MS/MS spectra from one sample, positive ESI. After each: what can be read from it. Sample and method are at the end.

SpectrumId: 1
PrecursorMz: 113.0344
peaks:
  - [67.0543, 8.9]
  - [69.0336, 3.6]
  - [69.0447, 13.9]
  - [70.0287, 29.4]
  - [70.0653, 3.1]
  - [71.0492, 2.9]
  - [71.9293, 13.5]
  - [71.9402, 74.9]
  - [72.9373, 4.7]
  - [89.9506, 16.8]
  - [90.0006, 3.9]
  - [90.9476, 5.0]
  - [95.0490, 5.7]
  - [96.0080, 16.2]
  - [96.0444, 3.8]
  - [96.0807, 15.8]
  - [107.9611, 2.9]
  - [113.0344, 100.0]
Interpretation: C4H5N2O2+; most likely C4H4N2O2 as [M+H]+. No structure assigned. Observed at 576 s.

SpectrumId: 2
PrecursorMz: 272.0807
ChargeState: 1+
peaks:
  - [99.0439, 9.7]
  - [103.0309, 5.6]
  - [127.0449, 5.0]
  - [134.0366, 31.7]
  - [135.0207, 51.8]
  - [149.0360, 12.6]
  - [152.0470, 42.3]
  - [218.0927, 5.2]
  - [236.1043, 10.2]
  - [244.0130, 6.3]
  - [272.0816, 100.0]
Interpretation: Precursor loses HCl to 236.1043. Small ions: 99.0439 C5H7O2+. Formula candidates: C8H20NO5P2+ 0.14. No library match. Observed at 577 s.

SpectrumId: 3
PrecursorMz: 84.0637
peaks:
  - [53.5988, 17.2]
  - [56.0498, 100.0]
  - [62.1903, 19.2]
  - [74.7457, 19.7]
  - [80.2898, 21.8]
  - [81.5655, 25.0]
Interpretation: Composition C4H7N2+; not identified further. The selected precursor is its M+1 isotope peak. Observed at 579 s.

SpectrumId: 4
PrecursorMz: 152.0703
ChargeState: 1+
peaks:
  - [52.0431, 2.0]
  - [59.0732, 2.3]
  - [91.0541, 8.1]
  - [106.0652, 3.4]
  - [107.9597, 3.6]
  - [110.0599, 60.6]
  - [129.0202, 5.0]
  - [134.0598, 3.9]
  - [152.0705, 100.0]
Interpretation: [M+H]+ of C8H9NO2, probably Acetaminophen, CC(=O)Nc1ccc(O)cc1. (p = 0.77). Observed at 581 s.
Assigned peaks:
- 152.0705: C8H10NO2+ (precursor)
- 134.0598: C8H8NO+ loss of H2O
- 110.0599: C6H8NO+ loss of C2H2O
- 106.0652: C7H8N+ loss of CH2O2
- 91.0541: C7H7+ loss of CH3NO2
Ranked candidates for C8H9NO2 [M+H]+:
- Acetaminophen, CC(=O)Nc1ccc(O)cc1, p=0.77
- none of these, p=0.23

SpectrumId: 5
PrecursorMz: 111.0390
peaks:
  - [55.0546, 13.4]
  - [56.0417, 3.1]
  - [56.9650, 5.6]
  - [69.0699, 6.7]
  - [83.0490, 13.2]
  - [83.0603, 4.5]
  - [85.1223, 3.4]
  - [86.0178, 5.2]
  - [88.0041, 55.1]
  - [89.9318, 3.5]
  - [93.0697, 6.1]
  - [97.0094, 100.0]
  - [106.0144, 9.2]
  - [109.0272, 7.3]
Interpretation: No confident formula. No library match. Observed at 581 s.

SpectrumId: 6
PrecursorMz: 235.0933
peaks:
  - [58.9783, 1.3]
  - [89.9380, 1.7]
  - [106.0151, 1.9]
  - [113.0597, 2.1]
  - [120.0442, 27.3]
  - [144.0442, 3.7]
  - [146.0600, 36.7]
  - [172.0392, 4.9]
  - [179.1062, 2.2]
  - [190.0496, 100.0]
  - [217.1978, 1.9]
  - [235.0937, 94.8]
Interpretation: Tentative composition C11H16NaO4+. This ion alone may not settle the call. Much of the strong signal is not assigned to this ion. Observed at 582 s.

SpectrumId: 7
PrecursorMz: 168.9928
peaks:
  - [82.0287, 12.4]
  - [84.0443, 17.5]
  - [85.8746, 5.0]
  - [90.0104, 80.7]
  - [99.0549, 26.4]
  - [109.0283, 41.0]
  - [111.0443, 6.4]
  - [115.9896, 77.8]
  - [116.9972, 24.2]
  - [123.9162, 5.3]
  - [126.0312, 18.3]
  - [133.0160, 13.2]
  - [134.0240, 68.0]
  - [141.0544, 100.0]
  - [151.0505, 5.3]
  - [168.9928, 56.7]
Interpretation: Composition C5H6NaO3S+; not identified further. This ion alone may not settle the call. Much of the strong signal is not assigned to this ion. Observed at 582 s.

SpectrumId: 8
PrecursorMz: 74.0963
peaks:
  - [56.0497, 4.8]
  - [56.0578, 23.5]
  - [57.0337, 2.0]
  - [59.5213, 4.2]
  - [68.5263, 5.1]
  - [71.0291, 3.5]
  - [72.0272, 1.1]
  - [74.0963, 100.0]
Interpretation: Tentative composition C4H12N+. Observed at 583 s.

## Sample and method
Source: Homo sapiens
Material: serum (reference material SRM 971)
Method: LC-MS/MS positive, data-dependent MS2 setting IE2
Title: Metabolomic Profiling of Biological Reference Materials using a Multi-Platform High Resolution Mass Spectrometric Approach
Tags: Metabolomics, Biofluid
MassIVE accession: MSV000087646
